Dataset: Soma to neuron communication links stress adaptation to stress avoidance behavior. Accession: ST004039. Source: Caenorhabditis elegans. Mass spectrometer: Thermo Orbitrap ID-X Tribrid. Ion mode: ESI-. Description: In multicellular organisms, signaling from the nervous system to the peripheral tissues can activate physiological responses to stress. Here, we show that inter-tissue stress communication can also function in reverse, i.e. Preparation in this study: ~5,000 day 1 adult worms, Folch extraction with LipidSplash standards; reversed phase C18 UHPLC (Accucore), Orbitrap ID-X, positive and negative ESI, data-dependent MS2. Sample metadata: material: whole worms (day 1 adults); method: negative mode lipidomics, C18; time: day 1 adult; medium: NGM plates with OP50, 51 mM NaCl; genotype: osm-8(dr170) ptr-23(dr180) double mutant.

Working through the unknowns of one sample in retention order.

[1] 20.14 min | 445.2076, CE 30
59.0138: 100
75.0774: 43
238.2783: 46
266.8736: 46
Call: Ion formula probably C21H33O10-. A better scan would help confirm this. Much of the strong signal is not assigned to this ion. The spectrum may be mixed.

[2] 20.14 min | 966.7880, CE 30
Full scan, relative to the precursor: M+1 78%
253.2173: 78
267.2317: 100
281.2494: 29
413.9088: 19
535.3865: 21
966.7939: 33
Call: Ion formula probably C57H109NO8P-.

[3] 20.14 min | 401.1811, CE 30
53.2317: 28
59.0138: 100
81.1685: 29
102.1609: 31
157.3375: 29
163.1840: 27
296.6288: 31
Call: The ion is C19H29O9-. A better scan would help confirm this. Much of the strong signal is not assigned to this ion. The spectrum may be mixed.
